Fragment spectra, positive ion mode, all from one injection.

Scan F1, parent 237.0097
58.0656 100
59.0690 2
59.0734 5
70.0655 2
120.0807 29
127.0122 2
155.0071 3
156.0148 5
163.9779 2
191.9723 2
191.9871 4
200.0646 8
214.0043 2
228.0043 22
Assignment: No formula scored well. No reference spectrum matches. Retention time: 35 s.

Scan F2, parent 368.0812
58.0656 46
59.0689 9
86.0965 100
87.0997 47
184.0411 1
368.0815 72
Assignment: Low-mass fragments fit 86.0965 C5H12N+, 58.0656 C3H8N+. Often a marker: 86.0965 (leucine or isoleucine immonium); isomers are possible. No formula scored well. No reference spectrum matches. Retention time: 36 s.

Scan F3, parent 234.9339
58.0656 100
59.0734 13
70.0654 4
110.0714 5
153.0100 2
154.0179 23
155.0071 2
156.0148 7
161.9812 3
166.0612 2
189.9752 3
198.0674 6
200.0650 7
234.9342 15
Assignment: No formula scored well. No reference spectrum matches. Retention time: 37 s.

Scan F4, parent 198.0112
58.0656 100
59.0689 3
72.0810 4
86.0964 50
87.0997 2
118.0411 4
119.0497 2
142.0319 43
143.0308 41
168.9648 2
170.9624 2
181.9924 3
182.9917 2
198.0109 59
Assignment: No formula scored well. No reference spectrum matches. Retention time: 37 s.

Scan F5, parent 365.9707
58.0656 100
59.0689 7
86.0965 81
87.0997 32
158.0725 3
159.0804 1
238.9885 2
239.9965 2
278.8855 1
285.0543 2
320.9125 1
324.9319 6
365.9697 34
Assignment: Low-mass fragments fit 86.0965 C5H12N+, 58.0656 C3H8N+. Often a marker: 86.0965 (leucine or isoleucine immonium); isomers are possible. No formula scored well. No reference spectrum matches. Retention time: 38 s.

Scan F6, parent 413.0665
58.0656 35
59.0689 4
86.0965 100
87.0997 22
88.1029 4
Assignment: Low-mass fragments fit 86.0965 C5H12N+, 58.0656 C3H8N+. Often a marker: 86.0965 (leucine or isoleucine immonium); isomers are possible. No formula scored well. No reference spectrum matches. Retention time: 39 s.

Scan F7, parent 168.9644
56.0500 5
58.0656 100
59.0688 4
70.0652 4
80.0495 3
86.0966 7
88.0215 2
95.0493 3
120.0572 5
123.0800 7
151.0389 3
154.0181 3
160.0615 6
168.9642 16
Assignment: No formula scored well. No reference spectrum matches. Retention time: 40 s.

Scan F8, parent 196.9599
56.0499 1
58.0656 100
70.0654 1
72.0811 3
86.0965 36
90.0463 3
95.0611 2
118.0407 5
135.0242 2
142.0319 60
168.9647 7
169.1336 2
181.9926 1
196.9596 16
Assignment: No formula scored well. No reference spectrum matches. Retention time: 40 s.

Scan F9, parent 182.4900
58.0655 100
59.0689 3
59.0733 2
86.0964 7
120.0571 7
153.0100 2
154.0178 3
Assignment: No formula scored well. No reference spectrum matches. Retention time: 40 s.

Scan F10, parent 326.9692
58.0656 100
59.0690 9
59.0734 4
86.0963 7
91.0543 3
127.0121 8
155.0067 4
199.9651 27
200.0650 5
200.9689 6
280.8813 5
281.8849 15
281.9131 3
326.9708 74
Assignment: Low-mass fragments fit 86.0963 C5H12N+, 58.0656 C3H8N+. No formula scored well. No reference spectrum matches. Retention time: 41 s.

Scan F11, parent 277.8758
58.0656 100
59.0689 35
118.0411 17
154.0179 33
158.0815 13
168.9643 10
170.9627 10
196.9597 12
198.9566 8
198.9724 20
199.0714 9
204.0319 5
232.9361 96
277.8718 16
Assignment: Low-mass fragments fit 58.0656 C3H8N+. No formula scored well. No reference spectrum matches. Retention time: 42 s.

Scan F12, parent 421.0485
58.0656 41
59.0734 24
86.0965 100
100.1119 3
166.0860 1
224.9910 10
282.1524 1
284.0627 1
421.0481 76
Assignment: Low-mass fragments fit 86.0965 C5H12N+, 58.0656 C3H8N+. Often a marker: 86.0965 (leucine or isoleucine immonium); isomers are possible. Tentative formulas, best first: C12H18KN2O12+ 0.21. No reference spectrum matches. Retention time: 42 s.

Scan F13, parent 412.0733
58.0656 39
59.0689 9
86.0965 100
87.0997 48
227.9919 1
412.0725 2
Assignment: Low-mass fragments fit 86.0965 C5H12N+, 58.0656 C3H8N+. Often a marker: 86.0965 (leucine or isoleucine immonium); isomers are possible. No formula scored well. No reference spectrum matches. Retention time: 44 s.

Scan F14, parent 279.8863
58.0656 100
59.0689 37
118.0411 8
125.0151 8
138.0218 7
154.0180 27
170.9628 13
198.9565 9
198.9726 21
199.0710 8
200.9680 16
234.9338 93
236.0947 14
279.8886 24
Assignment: Low-mass fragments fit 58.0656 C3H8N+. No formula scored well. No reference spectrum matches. Retention time: 45 s.

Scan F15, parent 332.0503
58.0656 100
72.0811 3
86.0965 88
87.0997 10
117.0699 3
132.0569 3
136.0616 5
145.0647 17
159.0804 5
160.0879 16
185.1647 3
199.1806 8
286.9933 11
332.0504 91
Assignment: Mass differences fit C2H7N to 286.9933. Tentative formulas, best first: C17H15ClNO2S+ 0.87. If right, neutral C17H14ClNO2S, [M+H]+. Assuming C17H15ClNO2S+: fragments: 286.9933 C15H8ClO2S+, 159.0804 C11H11O+, 145.0647 C10H9O+, 58.0656 C3H8N+. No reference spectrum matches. Retention time: 46 s.

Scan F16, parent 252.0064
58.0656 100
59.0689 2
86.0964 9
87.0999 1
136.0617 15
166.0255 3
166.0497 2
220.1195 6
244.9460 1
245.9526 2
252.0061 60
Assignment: No formula scored well. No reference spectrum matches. Retention time: 47 s.

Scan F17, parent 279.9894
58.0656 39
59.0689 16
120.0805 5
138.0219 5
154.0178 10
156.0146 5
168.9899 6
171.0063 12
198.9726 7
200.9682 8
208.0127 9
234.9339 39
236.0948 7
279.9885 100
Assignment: Low-mass fragments fit 58.0656 C3H8N+. No formula scored well. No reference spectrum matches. Retention time: 49 s.

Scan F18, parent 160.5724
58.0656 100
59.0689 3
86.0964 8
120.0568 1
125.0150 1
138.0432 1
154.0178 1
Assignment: No formula scored well. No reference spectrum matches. Retention time: 50 s.

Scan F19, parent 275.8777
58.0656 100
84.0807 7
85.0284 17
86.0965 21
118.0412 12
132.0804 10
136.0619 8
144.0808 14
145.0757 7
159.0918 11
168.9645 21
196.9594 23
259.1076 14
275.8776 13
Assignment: Low-mass fragments fit 58.0656 C3H8N+. No formula scored well. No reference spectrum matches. Retention time: 51 s.

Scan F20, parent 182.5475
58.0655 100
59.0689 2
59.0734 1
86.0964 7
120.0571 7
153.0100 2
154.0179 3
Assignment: No formula scored well. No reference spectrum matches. Retention time: 52 s.

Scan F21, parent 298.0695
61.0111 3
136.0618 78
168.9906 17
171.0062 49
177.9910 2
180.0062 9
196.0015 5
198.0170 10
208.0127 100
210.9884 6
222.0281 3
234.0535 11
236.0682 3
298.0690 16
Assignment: Mass differences fit CH2O2 + H2O to 234.0535. Low-mass fragments fit 136.0618 C5H6N5+. Often a marker: 136.0618 (protonated adenine); isomers are possible. No formula scored well. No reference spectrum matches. Retention time: 56 s.

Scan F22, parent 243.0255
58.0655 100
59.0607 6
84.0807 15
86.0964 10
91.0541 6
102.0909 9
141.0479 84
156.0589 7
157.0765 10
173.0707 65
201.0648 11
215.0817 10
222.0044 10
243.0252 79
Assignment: Low-mass fragments fit 91.0541 C7H7+. No formula scored well. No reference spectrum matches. Retention time: 59 s.

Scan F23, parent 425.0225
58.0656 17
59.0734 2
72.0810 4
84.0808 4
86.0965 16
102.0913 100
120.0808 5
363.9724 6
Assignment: Low-mass fragments fit 102.0913 C5H12NO+, 86.0965 C5H12N+, 58.0656 C3H8N+. Often a marker: 86.0965 (leucine or isoleucine immonium); isomers are possible. Tentative formulas, best first: C12H14N2O13P+ 0.23. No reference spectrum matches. Retention time: 60 s.

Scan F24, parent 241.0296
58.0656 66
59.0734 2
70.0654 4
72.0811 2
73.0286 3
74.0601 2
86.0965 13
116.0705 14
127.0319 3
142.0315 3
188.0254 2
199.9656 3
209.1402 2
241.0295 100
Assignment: Tentative formulas, best first: C11H11Cl2N2+ 0.14. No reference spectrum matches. Retention time: 60 s.

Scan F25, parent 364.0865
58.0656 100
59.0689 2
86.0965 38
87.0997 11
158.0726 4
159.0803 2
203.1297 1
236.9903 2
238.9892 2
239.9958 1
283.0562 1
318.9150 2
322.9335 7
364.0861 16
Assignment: Low-mass fragments fit 86.0965 C5H12N+, 58.0656 C3H8N+. Often a marker: 86.0965 (leucine or isoleucine immonium); isomers are possible. Tentative formulas, best first: C19H20Cl2NO2+ 0.41. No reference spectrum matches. Retention time: 61 s.

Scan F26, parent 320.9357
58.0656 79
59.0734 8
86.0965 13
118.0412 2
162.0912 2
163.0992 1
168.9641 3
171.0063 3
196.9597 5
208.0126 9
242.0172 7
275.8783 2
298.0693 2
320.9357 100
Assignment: Tentative formulas, best first: C9H10BrN2O2S2+ 0.90. If right, neutral C9H9BrN2O2S2, [M+H]+. Assuming C9H10BrN2O2S2+: peaks explained: 196.9597 C8H6BrO+, 58.0656 C3H8N+. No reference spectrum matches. Retention time: 64 s.

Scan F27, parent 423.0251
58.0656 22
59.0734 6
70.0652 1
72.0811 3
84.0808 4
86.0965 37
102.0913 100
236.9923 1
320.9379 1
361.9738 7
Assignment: Low-mass fragments fit 102.0913 C5H12NO+, 86.0965 C5H12N+, 58.0656 C3H8N+. Often a marker: 86.0965 (leucine or isoleucine immonium); isomers are possible. No formula scored well. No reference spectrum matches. Retention time: 65 s.

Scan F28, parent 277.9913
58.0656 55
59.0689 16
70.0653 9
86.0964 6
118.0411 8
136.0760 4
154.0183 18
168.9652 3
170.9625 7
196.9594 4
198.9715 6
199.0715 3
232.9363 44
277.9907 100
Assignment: Low-mass fragments fit 70.0653 C4H8N+, 58.0656 C3H8N+. Often a marker: 70.0653 (proline immonium); isomers are possible. No formula scored well. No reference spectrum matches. Retention time: 68 s.

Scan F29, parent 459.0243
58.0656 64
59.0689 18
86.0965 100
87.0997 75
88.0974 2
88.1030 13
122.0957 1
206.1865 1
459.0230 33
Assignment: Low-mass fragments fit 86.0965 C5H12N+, 58.0656 C3H8N+. Often a marker: 86.0965 (leucine or isoleucine immonium); isomers are possible. No formula scored well. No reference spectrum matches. Retention time: 68 s.

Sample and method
Source given for the study: environmental samples
Instrument: Q Exactive
Method: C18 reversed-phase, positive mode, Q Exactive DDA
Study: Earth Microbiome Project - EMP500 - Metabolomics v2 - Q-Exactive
